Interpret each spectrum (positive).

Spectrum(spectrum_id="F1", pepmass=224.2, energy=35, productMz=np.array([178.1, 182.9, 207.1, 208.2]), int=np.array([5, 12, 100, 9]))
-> Likely siloxane background ion. A better scan would help confirm this. It comes off at 1514 s.

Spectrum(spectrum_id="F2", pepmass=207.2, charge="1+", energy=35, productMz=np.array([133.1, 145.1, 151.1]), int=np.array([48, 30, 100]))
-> Ion formula probably C10H23O4+. A better scan would help confirm this. It comes off at 1505 s.

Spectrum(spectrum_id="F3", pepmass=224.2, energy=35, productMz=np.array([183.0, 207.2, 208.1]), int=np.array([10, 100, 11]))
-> Ion formula probably C10H26NO4+. Another ion of the same compound would help confirm this. It comes off at 1512 s.

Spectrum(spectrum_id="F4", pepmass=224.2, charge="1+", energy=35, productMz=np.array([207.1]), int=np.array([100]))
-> Ion formula probably C10H26NO4+. Another ion of the same compound would help confirm this. It comes off at 1505 s.

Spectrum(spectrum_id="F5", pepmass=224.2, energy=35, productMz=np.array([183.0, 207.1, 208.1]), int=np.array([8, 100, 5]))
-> Ion formula probably C10H26NO4+. Another ion of the same compound would help confirm this. It comes off at 1509 s.

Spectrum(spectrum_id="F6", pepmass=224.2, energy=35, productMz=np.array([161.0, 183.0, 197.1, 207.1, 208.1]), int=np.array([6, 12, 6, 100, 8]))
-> Ion formula probably C10H26NO4+. Another ion of the same compound would help confirm this. It comes off at 1507 s.

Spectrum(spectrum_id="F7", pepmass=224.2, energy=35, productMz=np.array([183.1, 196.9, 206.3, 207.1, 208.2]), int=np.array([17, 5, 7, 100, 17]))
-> Ion formula probably C10H26NO4+. Another ion of the same compound would help confirm this. It comes off at 1516 s.

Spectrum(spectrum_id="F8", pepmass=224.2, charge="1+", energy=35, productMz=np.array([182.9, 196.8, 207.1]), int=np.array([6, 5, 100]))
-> Ion formula probably C10H26NO4+. Another ion of the same compound would help confirm this. It comes off at 1503 s.

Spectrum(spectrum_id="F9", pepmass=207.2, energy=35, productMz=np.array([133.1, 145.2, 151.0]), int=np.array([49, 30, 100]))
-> Ion formula probably C10H23O4+. A better scan would help confirm this. It comes off at 1508 s.

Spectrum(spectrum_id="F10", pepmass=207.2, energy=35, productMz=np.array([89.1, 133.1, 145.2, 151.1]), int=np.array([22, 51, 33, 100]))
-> Ion formula probably C10H23O4+. A better scan would help confirm this. It comes off at 1504 s.

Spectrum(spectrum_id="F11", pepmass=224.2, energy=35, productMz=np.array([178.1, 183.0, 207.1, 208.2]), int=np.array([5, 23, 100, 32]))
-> Likely siloxane background ion. A better scan would help confirm this. It comes off at 1526 s.

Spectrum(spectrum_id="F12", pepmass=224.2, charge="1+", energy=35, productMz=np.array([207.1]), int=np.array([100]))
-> Ion formula probably C10H26NO4+. Another ion of the same compound would help confirm this. It comes off at 1502 s.

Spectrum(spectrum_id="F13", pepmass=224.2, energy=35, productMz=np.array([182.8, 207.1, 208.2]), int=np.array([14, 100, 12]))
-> Ion formula probably C10H26NO4+. Another ion of the same compound would help confirm this. It comes off at 1521 s.

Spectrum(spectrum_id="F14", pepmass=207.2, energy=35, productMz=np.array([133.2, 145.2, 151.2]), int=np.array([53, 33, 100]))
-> Ion formula probably C10H23O4+. A better scan would help confirm this. It comes off at 1500 s.

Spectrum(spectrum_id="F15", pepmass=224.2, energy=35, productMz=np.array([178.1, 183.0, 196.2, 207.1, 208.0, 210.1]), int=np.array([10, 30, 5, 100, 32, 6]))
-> Ion formula probably C10H26NO4+. Another ion of the same compound would help confirm this. It comes off at 1539 s.

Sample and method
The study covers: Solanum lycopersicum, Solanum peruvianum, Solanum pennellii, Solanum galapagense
Mass spectrometer: LTQ-FT (Thermo Fisher Scientific)
This injection: organism: Solanum pimpinellifolium; cultivar: LA1589; tissue: fruit
Study: Comparison of fruit metabolites among tomato varieties 2
